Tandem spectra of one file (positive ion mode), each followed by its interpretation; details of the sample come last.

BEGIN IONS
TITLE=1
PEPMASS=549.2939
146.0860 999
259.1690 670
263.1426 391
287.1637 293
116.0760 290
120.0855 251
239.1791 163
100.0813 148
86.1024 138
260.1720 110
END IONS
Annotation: Best ion formula, uncertain: C27H41N4O8+. Elutes at 3.8 min.

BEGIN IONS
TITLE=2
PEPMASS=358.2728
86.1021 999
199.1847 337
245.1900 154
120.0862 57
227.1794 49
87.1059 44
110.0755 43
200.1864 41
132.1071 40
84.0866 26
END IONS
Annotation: Best ion formula, uncertain: C18H36N3O4+. Some main peaks are unassigned, so the spectrum may be mixed. Elutes at 3.7 min.

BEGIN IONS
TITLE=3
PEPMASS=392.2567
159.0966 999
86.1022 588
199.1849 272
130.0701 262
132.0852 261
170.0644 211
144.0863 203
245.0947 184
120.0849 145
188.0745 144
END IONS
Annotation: C21H34N3O4+; most likely C21H33N3O4 as [M+H]+. No structure assigned. Some main peaks are unassigned, so the spectrum may be mixed. Elutes at 3.8 min.

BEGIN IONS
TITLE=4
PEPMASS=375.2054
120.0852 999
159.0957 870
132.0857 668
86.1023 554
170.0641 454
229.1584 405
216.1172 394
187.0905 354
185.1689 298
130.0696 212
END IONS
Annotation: Best ion formula, uncertain: C19H27N4O4+. A better scan would help confirm this. Some main peaks are unassigned, so the spectrum may be mixed. Elutes at 3.7 min.

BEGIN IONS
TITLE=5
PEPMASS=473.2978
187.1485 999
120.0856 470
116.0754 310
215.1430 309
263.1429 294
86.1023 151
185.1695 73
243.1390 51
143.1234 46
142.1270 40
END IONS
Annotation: C22H41N4O7+; most likely C22H40N4O7 as [M+H]+. No structure assigned. A better scan would help confirm this. Elutes at 3.7 min.
Assigned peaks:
- 187.1485 C14H19+
- 243.1390 C16H19O2+

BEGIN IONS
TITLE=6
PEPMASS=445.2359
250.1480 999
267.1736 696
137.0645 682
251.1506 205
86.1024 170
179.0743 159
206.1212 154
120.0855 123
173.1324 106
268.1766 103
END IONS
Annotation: Best ion formula, uncertain: C24H33N2O6+. A better scan would help confirm this. Elutes at 3.9 min.
Assigned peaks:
- 173.1324 C13H17+
Candidates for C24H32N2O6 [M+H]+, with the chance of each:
- JBIR-94, COc1cc(CCC(=O)NCCCCNC(=O)CCc2ccc(O)c(OC)c2)ccc1O, p=25%
- other, p=75%

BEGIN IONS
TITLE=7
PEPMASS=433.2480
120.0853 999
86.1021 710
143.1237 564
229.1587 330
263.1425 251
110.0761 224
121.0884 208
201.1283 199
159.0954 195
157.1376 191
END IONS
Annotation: Best ion formula, uncertain: C22H33N4O5+. Some main peaks are unassigned, so the spectrum may be mixed. Elutes at 3.8 min.

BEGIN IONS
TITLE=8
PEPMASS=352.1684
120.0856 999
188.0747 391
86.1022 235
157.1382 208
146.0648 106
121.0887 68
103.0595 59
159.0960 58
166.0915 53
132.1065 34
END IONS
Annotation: Best ion formula, uncertain: C20H22N3O3+. A better scan would help confirm this. Some main peaks are unassigned, so the spectrum may be mixed. Elutes at 3.6 min.

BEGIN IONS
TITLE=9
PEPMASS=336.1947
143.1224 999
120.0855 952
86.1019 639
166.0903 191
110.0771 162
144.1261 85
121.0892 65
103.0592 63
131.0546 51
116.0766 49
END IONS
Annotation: Ion formula C17H26N3O4+; adduct and structure open. Some main peaks are unassigned, so the spectrum may be mixed. Elutes at 3.6 min.

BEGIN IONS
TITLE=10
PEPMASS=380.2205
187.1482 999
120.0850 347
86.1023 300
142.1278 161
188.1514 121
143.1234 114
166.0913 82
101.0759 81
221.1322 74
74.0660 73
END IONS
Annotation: C19H30N3O5+; most likely C19H29N3O5 as [M+H]+. No structure assigned. Elutes at 3.6 min.

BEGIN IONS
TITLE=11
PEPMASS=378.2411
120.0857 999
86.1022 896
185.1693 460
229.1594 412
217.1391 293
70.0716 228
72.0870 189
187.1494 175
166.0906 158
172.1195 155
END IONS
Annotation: Best ion formula, uncertain: C20H32N3O4+. A better scan would help confirm this. Some main peaks are unassigned, so the spectrum may be mixed. Elutes at 3.6 min.

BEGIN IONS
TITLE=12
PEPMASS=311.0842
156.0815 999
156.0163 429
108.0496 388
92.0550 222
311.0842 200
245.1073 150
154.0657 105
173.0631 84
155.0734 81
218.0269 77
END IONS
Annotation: Likely Sulfadimethoxine, COc1cc(NS(=O)(=O)c2ccc(N)cc2)nc(OC)n1 (C12H14N4O4S, [M+H]+). Elutes at 4.1 min.
Assigned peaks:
- 108.0496 C3H10NOS+
- 156.0815 C11H10N+
- 173.0631 C8H13O2S+
- 311.0842 C12H15N4O4S+ precursor
Candidates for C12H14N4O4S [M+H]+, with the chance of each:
- Sulfadimethoxine, COc1cc(NS(=O)(=O)c2ccc(N)cc2)nc(OC)n1, p=78%
- sulphamoprine, COc1cc(OC)nc(NS(=O)(=O)c2ccc(N)cc2)n1, p=9%
- Sulfadoxine, COc1ncnc(NS(=O)(=O)c2ccc(N)cc2)c1OC, p=5%
- other, p=8%

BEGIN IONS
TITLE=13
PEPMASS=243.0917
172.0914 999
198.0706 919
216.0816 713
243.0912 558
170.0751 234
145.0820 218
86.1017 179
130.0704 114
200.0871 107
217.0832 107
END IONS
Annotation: Likely lumichrome, Cc1cc2nc3[nH]c(=O)[nH]c(=O)c3nc2cc1C (C12H10N4O2, [M+H]+). Some main peaks are unassigned, so the spectrum may be mixed. Elutes at 3.8 min.

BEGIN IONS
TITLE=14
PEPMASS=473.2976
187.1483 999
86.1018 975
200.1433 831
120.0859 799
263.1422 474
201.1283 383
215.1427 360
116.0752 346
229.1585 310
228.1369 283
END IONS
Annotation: Best ion formula, uncertain: C22H41N4O7+. A better scan would help confirm this. Elutes at 3.8 min.

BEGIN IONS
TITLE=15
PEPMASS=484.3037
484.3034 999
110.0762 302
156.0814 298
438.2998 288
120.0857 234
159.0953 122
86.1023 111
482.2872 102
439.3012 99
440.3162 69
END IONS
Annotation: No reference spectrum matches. No formula scored well. Losses from the precursor: CO2 to 440.3162, CH2O2 to 438.2998. Elutes at 4.0 min.

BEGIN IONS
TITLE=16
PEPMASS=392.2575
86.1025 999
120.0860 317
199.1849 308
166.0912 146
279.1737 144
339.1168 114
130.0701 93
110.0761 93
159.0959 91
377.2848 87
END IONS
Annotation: Best ion formula, uncertain: C21H34N3O4+. Some main peaks are unassigned, so the spectrum may be mixed. Elutes at 3.9 min.

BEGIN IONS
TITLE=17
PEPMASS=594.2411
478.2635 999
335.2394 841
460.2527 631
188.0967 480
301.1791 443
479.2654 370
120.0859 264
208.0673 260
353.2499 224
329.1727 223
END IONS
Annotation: C26H44NO10S2+; most likely C26H43NO10S2 as [M+H]+. No structure assigned. Likely class: Steroids and steroid derivatives. Elutes at 4.1 min.
Assigned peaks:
- 120.0859 C5H14NS+
- 301.1791 C19H25O3+
Candidates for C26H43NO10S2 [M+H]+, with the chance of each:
- CC(CCC(=O)NCCS(=O)(=O)O)C1CCC2C3C(=O)CC4CC(OS(=O)(=O)O)CCC4(C)C3CC(O)C12C (in silico), p=4%
- CC(CCC(=O)NCCS(=O)(=O)O)C1CCC2C3C(OS(=O)(=O)O)CC4CC(=O)CCC4(C)C3CC(O)C12C (in silico), p=3%
- CC(CCC(=O)NCCS(=O)(=O)O)C1CCC2C3C(O)CC4CC(=O)CCC4(C)C3CC(OS(=O)(=O)O)C12C (in silico), p=3%
- other, p=90%

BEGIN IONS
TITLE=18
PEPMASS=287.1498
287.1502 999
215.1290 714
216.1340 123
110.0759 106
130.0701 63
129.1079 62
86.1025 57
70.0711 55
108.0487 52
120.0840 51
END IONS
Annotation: C12H24NaO6+; most likely C12H24O6 as [M+Na]+. No structure assigned. A better scan would help confirm this. Elutes at 3.6 min.
Assigned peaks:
- 215.1290 C11H19O4+
- 287.1502 C12H24NaO6+ precursor
Candidates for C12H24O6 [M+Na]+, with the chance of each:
- 3-[2-[2-(2-propoxyethoxy)ethoxy]ethoxy]propanoic acid, CCCOCCOCCOCCOCCC(=O)O, p=35%
- other, p=65%

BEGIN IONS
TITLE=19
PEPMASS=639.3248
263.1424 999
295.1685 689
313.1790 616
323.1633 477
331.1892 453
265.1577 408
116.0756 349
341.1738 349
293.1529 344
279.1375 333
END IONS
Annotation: Best ion formula, uncertain: C30H47N4O11+. Elutes at 3.6 min.
Assigned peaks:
- 265.1577 C14H21N2O3+
- 331.1892 C15H27N2O6+
Candidates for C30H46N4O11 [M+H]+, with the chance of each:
- CC(C)CC(NC(=O)C(NCC(=O)C(O)C(O)C(O)CO)C(C)O)C(=O)NC(Cc1ccccc1)C(=O)N1CCCC1C(=O)O (in silico), p=14%
- other, p=86%

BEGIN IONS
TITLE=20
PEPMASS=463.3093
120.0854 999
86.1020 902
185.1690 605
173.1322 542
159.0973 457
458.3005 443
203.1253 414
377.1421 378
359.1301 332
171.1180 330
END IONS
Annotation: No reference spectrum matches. No formula scored well. Elutes at 3.7 min.

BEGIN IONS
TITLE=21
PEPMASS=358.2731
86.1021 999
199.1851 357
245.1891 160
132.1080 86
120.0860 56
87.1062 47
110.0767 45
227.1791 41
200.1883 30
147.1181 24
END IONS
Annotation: Best ion formula, uncertain: C18H36N3O4+. Some main peaks are unassigned, so the spectrum may be mixed. Elutes at 3.7 min.

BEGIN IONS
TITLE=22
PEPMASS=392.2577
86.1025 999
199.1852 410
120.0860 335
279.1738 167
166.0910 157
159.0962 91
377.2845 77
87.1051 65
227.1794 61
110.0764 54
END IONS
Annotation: C21H34N3O4+; most likely C21H33N3O4 as [M+H]+. No structure assigned. Some main peaks are unassigned, so the spectrum may be mixed. Elutes at 3.9 min.

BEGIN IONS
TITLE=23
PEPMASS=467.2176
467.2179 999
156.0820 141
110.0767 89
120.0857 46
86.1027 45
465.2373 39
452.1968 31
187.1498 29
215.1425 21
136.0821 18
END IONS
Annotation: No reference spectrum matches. No formula scored well. Elutes at 3.9 min.

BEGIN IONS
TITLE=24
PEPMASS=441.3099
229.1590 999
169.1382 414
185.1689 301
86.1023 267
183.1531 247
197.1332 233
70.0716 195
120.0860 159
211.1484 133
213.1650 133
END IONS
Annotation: C22H41N4O5+; most likely C22H40N4O5 as [M+H]+. No structure assigned. Elutes at 3.7 min.

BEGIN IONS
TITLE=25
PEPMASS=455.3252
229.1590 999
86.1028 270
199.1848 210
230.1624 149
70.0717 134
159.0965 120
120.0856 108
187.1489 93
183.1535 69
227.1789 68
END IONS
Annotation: C23H43N4O5+; most likely C23H42N4O5 as [M+H]+. No structure assigned. A better scan would help confirm this. Elutes at 3.9 min.
Assigned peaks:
- 187.1489 C14H19+
- 229.1590 C16H21O+

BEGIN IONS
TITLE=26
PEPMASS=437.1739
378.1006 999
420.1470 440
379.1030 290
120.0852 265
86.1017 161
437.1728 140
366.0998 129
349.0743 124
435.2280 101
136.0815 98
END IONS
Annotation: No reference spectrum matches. No formula scored well. Losses from the precursor: NH3 to 420.1470, C3H9N to 378.1006. Elutes at 4.0 min.

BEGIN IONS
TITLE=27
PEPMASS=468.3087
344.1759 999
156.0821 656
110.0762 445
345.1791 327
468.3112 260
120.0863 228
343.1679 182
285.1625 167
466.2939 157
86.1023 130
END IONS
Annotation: Best ion formula, uncertain: C24H42N3O6+. A better scan would help confirm this. Some main peaks are unassigned, so the spectrum may be mixed. Elutes at 4.1 min.

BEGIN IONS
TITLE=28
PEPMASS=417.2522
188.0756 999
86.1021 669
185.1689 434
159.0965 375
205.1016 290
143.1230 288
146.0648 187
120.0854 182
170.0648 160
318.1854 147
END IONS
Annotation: Ion formula C22H33N4O4+; adduct and structure open. Some main peaks are unassigned, so the spectrum may be mixed. Elutes at 3.8 min.

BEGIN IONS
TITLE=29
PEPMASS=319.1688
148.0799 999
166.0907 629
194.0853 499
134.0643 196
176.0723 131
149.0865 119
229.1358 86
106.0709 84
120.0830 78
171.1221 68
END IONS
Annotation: Best ion formula, uncertain: C17H23N2O4+. A better scan would help confirm this. Some main peaks are unassigned, so the spectrum may be mixed. Elutes at 4.1 min.

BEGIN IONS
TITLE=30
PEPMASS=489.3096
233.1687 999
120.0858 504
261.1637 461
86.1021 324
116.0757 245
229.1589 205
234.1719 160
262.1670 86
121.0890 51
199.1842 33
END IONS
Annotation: Ion formula C26H41N4O5+; adduct and structure open. Some main peaks are unassigned, so the spectrum may be mixed. Elutes at 4.1 min.

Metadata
Organism or sample type: Mus musculus
Acquired on: impact
Preparation in this study: Frozen fecal pellets extracted with 50% methanol; reverse-phase C18 LC-MS on a Bruker maXis Impact QTOF, ESI positive mode.
Material: feces
Time: day 0 post-infection
Health: healthy
Treatment: uninfected control
Method: LC-MS C18 positive ESI, maXis Impact
Latitude and longitude as deposited: 32.84 N, 117.26 W
Extract: 50% methanol
Infection phase: pre
Repository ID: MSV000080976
